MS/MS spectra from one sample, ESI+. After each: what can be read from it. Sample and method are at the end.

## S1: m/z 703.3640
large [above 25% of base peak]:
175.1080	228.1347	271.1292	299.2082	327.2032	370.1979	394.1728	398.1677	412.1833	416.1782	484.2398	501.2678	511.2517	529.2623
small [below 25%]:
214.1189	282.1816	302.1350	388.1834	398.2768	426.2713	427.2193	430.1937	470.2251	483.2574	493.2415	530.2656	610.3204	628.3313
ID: Ion formula probably C29H51N8O12+. (p = 0.64). RT = 147 s.
Peak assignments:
- 628.3313: C27H46N7O10+ (C2H5NO2 lost)
- 610.3204: C27H44N7O9+ (C2H7NO3 lost)
- 529.2623: C22H37N6O9+
- 394.1728: C17H24N5O6+
- 388.1834: C15H26N5O7+
- 302.1350: C12H20N3O6+
- 299.2082: C14H27N4O3+
- 282.1816: C14H24N3O3+
- 271.1292: C12H19N2O5+
- 228.1347: C10H18N3O3+
- 214.1189: C9H16N3O3+
- 175.1080: C7H15N2O3+

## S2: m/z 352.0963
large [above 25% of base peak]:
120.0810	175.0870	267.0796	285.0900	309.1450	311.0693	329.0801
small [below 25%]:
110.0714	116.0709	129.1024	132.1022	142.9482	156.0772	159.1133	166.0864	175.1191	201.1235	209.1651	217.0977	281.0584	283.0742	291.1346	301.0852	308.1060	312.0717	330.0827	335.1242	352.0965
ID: By mass alone: 156.0772 C6H10N3O2+, 132.1022 C6H14NO2+, 129.1024 C6H13N2O+, 120.0810 C8H10N+, 116.0709 C5H10NO2+, 110.0714 C5H8N3+. Possible markers: 120.0810 (phenylalanine immonium). No confident formula. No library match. RT = 148 s

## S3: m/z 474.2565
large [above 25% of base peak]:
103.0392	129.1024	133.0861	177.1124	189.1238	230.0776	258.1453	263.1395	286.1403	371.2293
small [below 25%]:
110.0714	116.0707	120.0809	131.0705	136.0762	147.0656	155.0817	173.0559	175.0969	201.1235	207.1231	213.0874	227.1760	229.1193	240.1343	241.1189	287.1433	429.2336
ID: Likely formula C20H35N5O8 ([M+H]+, ion C20H36N5O8+). (p = 0.84). RT = 148 s.
Peak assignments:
- 429.2336: C19H33N4O7+ (CH3NO lost)
- 371.2293: C17H31N4O5+
- 286.1403: C12H20N3O5+
- 263.1395: C14H19N2O3+
- 258.1453: C11H20N3O4+
- 241.1189: C11H17N2O4+
- 240.1343: C11H18N3O3+
- 230.0776: C8H12N3O5+
- 229.1193: C10H17N2O4+
- 227.1760: C12H23N2O2+
- 213.0874: C9H13N2O4+
- 207.1231: C9H19O5+
- 201.1235: C9H17N2O3+
- 189.1238: C8H17N2O3+
- 177.1124: C8H17O4+
- 175.0969: C8H15O4+
- 173.0559: C6H9N2O4+
- 155.0817: C7H11N2O2+
- 147.0656: C6H11O4+
- 136.0762: C8H10NO+
- 133.0861: C6H13O3+
- 131.0705: C6H11O3+
- 129.1024: C6H13N2O+
- 120.0809: C8H10N+
- 116.0707: C5H10NO2+
- 110.0714: C5H8N3+
- 103.0392: C4H7O3+

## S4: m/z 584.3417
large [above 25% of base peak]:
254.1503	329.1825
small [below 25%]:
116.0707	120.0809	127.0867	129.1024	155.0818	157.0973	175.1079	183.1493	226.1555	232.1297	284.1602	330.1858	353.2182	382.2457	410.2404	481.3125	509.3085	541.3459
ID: Likely formula C26H45N7O8 ([M+H]+, ion C26H46N7O8+). Likely class: Polypeptides. (p = 0.87). RT = 148 s.
Peak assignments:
- 509.3085: C24H41N6O6+ (C2H5NO2 lost)
- 410.2404: C19H32N5O5+
- 329.1825: C14H25N4O5+
- 254.1503: C12H20N3O3+
- 226.1555: C11H20N3O2+
- 175.1079: C7H15N2O3+
- 157.0973: C7H13N2O2+
- 155.0818: C7H11N2O2+
- 129.1024: C6H13N2O+
Possible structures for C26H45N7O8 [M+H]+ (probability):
- CC(C)C(NC(=O)CNC(=O)C1CCCN1C(=O)C(NC(=O)C(NC(=O)CN)C(C)C)C(C)C)C(=O)NCC(=O)O (in silico): 0.15
- not listed: 0.85

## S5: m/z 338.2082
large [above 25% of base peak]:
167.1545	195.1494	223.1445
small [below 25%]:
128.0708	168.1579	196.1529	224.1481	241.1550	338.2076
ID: Likely formula C17H27N3O4 ([M+H]+, ion C17H28N3O4+). Likely class: Carboxylic acids and derivatives. (p = 0.89). RT = 149 s.
Peak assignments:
- 338.2076: C17H28N3O4+ precursor
- 241.1550: C12H21N2O3+ (C5H7NO lost)
- 223.1445: C12H19N2O2+
- 195.1494: C11H19N2O+
- 167.1545: C10H19N2+
- 128.0708: C6H10NO2+

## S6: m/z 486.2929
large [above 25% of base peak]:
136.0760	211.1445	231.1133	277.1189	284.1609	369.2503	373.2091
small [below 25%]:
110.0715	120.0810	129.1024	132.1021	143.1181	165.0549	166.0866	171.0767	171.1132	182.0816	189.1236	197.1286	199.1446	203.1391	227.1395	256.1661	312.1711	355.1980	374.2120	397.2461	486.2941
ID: Likely formula C22H39N5O7 ([M+H]+, ion C22H40N5O7+). (p = 0.84). RT = 150 s.
Peak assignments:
- 486.2941: C22H40N5O7+ precursor
- 373.2091: C16H29N4O6+
- 369.2503: C18H33N4O4+
- 355.1980: C16H27N4O5+
- 284.1609: C13H22N3O4+
- 256.1661: C12H22N3O3+
- 231.1133: C13H15N2O2+
- 227.1395: C11H19N2O3+
- 211.1445: C11H19N2O2+
- 203.1391: C9H19N2O3+
- 199.1446: C10H19N2O2+
- 197.1286: C10H17N2O2+
- 189.1236: C8H17N2O3+
- 182.0816: C9H12NO3+
- 171.1132: C8H15N2O2+
- 171.0767: C7H11N2O3+
- 166.0866: C9H12NO2+
- 165.0549: C9H9O3+
- 143.1181: C7H15N2O+
- 136.0760: C8H10NO+
- 132.1021: C6H14NO2+
- 129.1024: C6H13N2O+
- 120.0810: C8H10N+
- 110.0715: C5H8N3+

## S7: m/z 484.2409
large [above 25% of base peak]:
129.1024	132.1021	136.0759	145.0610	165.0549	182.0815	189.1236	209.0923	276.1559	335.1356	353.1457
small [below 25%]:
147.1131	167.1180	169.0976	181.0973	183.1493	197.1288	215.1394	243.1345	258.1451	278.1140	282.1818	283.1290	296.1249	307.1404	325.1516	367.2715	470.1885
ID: Likely formula C21H33N5O8 ([M+H]+, ion C21H34N5O8+). This scan alone may not settle the call. (p = 0.74). RT = 150 s.
Peak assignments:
- 353.1457: C15H21N4O6+
- 335.1356: C15H19N4O5+
- 325.1516: C14H21N4O5+
- 307.1404: C14H19N4O4+
- 296.1249: C13H18N3O5+
- 283.1290: C13H19N2O5+
- 282.1818: C14H24N3O3+
- 278.1140: C13H16N3O4+
- 276.1559: C11H22N3O5+
- 258.1451: C11H20N3O4+
- 243.1345: C11H19N2O4+
- 215.1394: C10H19N2O3+
- 209.0923: C10H13N2O3+
- 197.1288: C10H17N2O2+
- 189.1236: C8H17N2O3+
- 183.1493: C10H19N2O+
- 182.0815: C9H12NO3+
- 181.0973: C9H13N2O2+
- 169.0976: C8H13N2O2+
- 167.1180: C9H15N2O+
- 165.0549: C9H9O3+
- 147.1131: C6H15N2O2+
- 145.0610: C5H9N2O3+
- 136.0759: C8H10NO+
- 132.1021: C6H14NO2+
- 129.1024: C6H13N2O+

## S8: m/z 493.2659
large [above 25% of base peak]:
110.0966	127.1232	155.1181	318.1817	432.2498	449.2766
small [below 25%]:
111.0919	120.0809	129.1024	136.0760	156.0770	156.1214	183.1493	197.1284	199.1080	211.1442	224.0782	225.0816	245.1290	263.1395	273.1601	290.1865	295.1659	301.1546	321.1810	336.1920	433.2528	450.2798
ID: Neutral losses: CO2 to 449.2766. By mass alone: 156.0770 C6H10N3O2+, 155.1181 C8H15N2O+, 136.0760 C8H10NO+, 129.1024 C6H13N2O+, 127.1232 C7H15N2+, 120.0809 C8H10N+, 111.0919 C6H11N2+, 110.0966 C7H12N+. Ranked ion formulas (unconfirmed): C24H37N4O7+, score 0.30. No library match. RT = 151 s

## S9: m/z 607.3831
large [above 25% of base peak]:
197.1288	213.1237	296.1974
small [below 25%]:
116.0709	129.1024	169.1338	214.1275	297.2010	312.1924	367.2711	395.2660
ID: Tentatively CC(C)C(NC(=O)C1CCCN1)C(=O)NC(C(=O)NC(C(=O)N1CCCC1C(=O)N1CCCC1C(=O)O)C(C)C)C(C)C or a related isomer (C30H50N6O7, [M+H]+). Likely class: Polypeptides. (p = 0.65). RT = 151 s.
Peak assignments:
- 395.2660: C20H35N4O4+
- 367.2711: C19H35N4O3+
- 312.1924: C15H26N3O4+
- 296.1974: C15H26N3O3+
- 213.1237: C10H17N2O3+
- 197.1288: C10H17N2O2+
- 169.1338: C9H17N2O+
- 116.0709: C5H10NO2+
Possible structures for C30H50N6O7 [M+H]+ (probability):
- CC(C)C(NC(=O)C1CCCN1)C(=O)NC(C(=O)NC(C(=O)N1CCCC1C(=O)N1CCCC1C(=O)O)C(C)C)C(C)C: 0.65
- CC(C)C(N)C(=O)N1CCCC1C(=O)NC(C(=O)NC(C(=O)N1CCCC1C(=O)N1CCCC1C(=O)O)C(C)C)C(C)C (in silico): 0.04
- not listed: 0.31

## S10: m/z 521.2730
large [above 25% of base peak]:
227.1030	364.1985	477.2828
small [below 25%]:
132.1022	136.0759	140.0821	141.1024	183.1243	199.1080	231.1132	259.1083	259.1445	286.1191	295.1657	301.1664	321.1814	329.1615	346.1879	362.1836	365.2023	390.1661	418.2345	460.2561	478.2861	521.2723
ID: Ion formula probably C24H37N6O7+. (p = 0.60). RT = 151 s.
Peak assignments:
- 521.2723: C24H37N6O7+ precursor
- 477.2828: C23H37N6O5+ (CO2 lost)
- 460.2561: C23H34N5O5+ (CH3NO2 lost)
- 418.2345: C22H32N3O5+
- 390.1661: C19H24N3O6+
- 364.1985: C17H26N5O4+
- 362.1836: C17H24N5O4+
- 329.1615: C17H21N4O3+
- 321.1814: C17H25N2O4+
- 301.1664: C16H21N4O2+
- 286.1191: C15H16N3O3+
- 259.1083: C14H15N2O3+
- 231.1132: C13H15N2O2+
- 227.1030: C10H15N2O4+
- 199.1080: C9H15N2O3+
- 183.1243: C8H15N4O+
- 141.1024: C7H13N2O+
- 136.0759: C8H10NO+

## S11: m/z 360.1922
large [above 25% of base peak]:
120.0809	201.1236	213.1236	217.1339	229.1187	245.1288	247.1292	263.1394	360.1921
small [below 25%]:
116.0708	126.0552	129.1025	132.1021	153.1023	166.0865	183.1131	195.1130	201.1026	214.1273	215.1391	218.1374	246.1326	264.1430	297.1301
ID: Tentatively Pro-Pro-Phe, O=C(O)C(Cc1ccccc1)NC(=O)C1CCCN1C(=O)C1CCCN1 or a related isomer (C19H25N3O4, [M+H]+). Likely class: Polypeptides. (p = 0.52). RT = 152 s.
Peak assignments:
- 360.1921: C19H26N3O4+ precursor
- 263.1394: C14H19N2O3+ (C5H7NO lost)
- 245.1288: C14H17N2O2+
- 229.1187: C10H17N2O4+
- 217.1339: C13H17N2O+
- 213.1236: C10H17N2O3+
- 201.1236: C9H17N2O3+
- 201.1026: C12H13N2O+
- 183.1131: C9H15N2O2+
- 132.1021: C6H14NO2+
- 129.1025: C6H13N2O+
- 126.0552: C6H8NO2+
- 120.0809: C8H10N+
- 116.0708: C5H10NO2+
Possible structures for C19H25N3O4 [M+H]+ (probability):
- Pro-Pro-Phe, O=C(O)C(Cc1ccccc1)NC(=O)C1CCCN1C(=O)C1CCCN1: 0.52
- Pro-Phe-Pro, O=C(NC(Cc1ccccc1)C(=O)N1CCCC1C(=O)O)C1CCCN1: 0.07
- Phe-Pro-Pro, NC(Cc1ccccc1)C(=O)N1CCCC1C(=O)N1CCCC1C(=O)O: 0.03
- not listed: 0.38

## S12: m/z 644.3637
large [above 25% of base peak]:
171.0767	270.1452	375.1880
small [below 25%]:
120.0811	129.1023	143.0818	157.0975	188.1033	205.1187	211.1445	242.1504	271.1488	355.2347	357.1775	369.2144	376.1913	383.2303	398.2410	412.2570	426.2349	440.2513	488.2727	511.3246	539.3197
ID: Likely formula C28H49N7O10 ([M+H]+, ion C28H50N7O10+). (p = 0.80). RT = 153 s.
Peak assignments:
- 539.3197: C25H43N6O7+
- 440.2513: C20H34N5O6+
- 398.2410: C18H32N5O5+
- 375.1880: C15H27N4O7+
- 369.2144: C17H29N4O5+
- 357.1775: C15H25N4O6+
- 355.2347: C17H31N4O4+
- 270.1452: C12H20N3O4+
- 242.1504: C11H20N3O3+
- 205.1187: C8H17N2O4+
- 188.1033: C7H14N3O3+
- 171.0767: C7H11N2O3+
- 129.1023: C6H13N2O+

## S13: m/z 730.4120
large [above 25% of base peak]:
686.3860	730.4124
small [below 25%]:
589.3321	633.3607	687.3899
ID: Likely CC(C)C(NC(=O)C(NC(=O)C1CCCN1C(=O)C(N)C(C)O)C(C)C)C(=O)NC(C(=O)N1CCCC1C(=O)N1CCCC1C(=O)O)C(C)C or a close isomer (C34H57N7O9, [M+Na]+). Likely class: Polypeptides. Another ion of the same compound would help confirm this. (p = 0.75). RT = 158 s.
Peak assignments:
- 730.4124: C34H57N7NaO9+ precursor
- 589.3321: C27H46N6NaO7+

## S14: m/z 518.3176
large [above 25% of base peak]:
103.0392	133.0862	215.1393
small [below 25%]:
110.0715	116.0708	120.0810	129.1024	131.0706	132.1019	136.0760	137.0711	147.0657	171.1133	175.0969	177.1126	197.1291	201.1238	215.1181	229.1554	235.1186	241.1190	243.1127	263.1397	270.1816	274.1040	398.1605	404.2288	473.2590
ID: Likely formula C22H44O12 ([M+NH4]+, ion C22H48NO12+). This scan alone may not settle the call. (p = 0.90). RT = 159 s.
Peak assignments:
- 473.2590: C20H41O12+ (C2H7N lost)
- 404.2288: C19H34NO8+
- 274.1040: C12H18O7+•
- 235.1186: C10H19O6+
- 177.1126: C8H17O4+
- 175.0969: C8H15O4+
- 147.0657: C6H11O4+
- 133.0862: C6H13O3+
- 131.0706: C6H11O3+
- 103.0392: C4H7O3+
Possible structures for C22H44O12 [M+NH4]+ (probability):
- CCOC(=O)COCCOCCOCCOCCOCCOCCOCCOCCOCCO (in silico): 0.11
- not listed: 0.89

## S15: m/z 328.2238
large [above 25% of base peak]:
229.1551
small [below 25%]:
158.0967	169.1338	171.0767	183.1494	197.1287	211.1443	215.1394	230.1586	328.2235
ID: Likely formula C16H29N3O4 ([M+H]+, ion C16H30N3O4+). Likely class: Carboxylic acids and derivatives. (p = 1.00). RT = 159 s.
Peak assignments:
- 328.2235: C16H30N3O4+ precursor
- 229.1551: C11H21N2O3+ (C5H9NO lost)
- 215.1394: C10H19N2O3+
- 211.1443: C11H19N2O2+
- 197.1287: C10H17N2O2+
- 183.1494: C10H19N2O+
- 169.1338: C9H17N2O+
- 158.0967: C11H12N+
Possible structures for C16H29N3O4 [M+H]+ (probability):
- Diprotin B, CC(C)CC(NC(=O)C1CCCN1C(=O)C(N)C(C)C)C(=O)O: 0.19
- CCC(C)C(NC(=O)C1CCCN1C(=O)C(N)C(C)C)C(=O)O: 0.09
- not listed: 0.72

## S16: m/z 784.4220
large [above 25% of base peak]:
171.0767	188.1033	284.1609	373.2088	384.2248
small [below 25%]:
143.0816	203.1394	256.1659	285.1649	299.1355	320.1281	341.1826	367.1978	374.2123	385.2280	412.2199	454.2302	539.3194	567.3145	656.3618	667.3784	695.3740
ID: Likely formula C34H57N9O12 ([M+H]+, ion C34H58N9O12+). (p = 0.87). RT = 163 s.
Peak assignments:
- 695.3740: C31H51N8O10+ (C3H7NO2 lost)
- 667.3784: C30H51N8O9+
- 656.3618: C29H50N7O10+
- 256.1659: C12H22N3O3+
- 203.1394: C9H19N2O3+
- 188.1033: C7H14N3O3+
- 171.0767: C7H11N2O3+

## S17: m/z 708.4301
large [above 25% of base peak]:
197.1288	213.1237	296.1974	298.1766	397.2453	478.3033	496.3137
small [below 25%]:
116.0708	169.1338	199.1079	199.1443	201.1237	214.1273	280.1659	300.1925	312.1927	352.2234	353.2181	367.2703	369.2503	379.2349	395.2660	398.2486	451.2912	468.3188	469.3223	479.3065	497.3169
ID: Likely CC(C)C(NC(=O)C(NC(=O)C1CCCN1C(=O)C(N)C(C)O)C(C)C)C(=O)NC(C(=O)N1CCCC1C(=O)N1CCCC1C(=O)O)C(C)C or a close isomer (C34H57N7O9, [M+H]+). Likely class: Polypeptides. (p = 0.80). RT = 163 s.
Peak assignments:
- 496.3137: C24H42N5O6+
- 397.2453: C19H33N4O5+
- 395.2660: C20H35N4O4+
- 379.2349: C19H31N4O4+
- 369.2503: C18H33N4O4+
- 296.1974: C15H26N3O3+
- 280.1659: C14H22N3O3+
- 213.1237: C10H17N2O3+
- 199.1443: C10H19N2O2+
- 199.1079: C9H15N2O3+
- 197.1288: C10H17N2O2+
- 169.1338: C9H17N2O+
- 116.0708: C5H10NO2+
Possible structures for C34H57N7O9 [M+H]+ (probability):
- CC(C)C(NC(=O)C(NC(=O)C1CCCN1C(=O)C(N)C(C)O)C(C)C)C(=O)NC(C(=O)N1CCCC1C(=O)N1CCCC1C(=O)O)C(C)C: 0.80
- not listed: 0.20

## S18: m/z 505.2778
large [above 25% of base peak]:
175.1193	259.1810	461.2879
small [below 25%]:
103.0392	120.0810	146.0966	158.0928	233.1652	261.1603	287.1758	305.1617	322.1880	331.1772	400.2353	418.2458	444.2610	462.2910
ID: Likely formula C24H36N6O6 ([M+H]+, ion C24H37N6O6+). (p = 0.88). RT = 164 s.
Peak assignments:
- 461.2879: C23H37N6O4+ (CO2 lost)
- 444.2610: C23H34N5O4+ (CH3NO2 lost)
- 418.2458: C21H32N5O4+ (C3H5NO2 lost)
- 400.2353: C21H30N5O3+
- 331.1772: C17H23N4O3+
- 322.1880: C15H24N5O3+
- 287.1758: C17H23N2O2+
- 259.1810: C16H23N2O+
- 175.1193: C6H15N4O2+
- 158.0928: C6H12N3O2+
- 146.0966: C10H12N+
- 120.0810: C8H10N+
- 103.0392: C4H7O3+

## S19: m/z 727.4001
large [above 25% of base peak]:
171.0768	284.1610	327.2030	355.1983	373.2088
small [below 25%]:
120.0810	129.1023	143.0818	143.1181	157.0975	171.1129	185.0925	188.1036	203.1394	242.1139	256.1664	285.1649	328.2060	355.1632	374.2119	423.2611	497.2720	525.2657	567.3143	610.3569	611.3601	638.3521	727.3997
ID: Ion formula probably C32H55N8O11+. (p = 0.75). RT = 164 s.
Peak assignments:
- 727.3997: C32H55N8O11+ precursor
- 638.3521: C29H48N7O9+ (C3H7NO2 lost)
- 610.3569: C28H48N7O8+
- 525.2657: C23H37N6O8+
- 423.2611: C21H35N4O5+
- 256.1664: C12H22N3O3+
- 242.1139: C10H16N3O4+
- 203.1394: C9H19N2O3+
- 185.0925: C8H13N2O3+
- 171.0768: C7H11N2O3+
- 143.1181: C7H15N2O+
- 143.0818: C6H11N2O2+
- 129.1023: C6H13N2O+

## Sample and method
Organism: Pseudomonas sp. GV091
MS platform: Q Exactive
Preparation in this study: Culture supernatant dried, extracted with methanol:water 1:1; reverse phase C18 LC-MS/MS on Q Exactive, positive electrospray ionization.
Sample: strain: Pseudomonas sp. GV091; method: C18 reverse phase, positive mode, Q Exactive; medium: R2A; extract: methanol-water (1:1); material: culture supernatant
Data set: Populus trees 153 microbial isolates
Keywords: Populus tree, Plant-microbiome
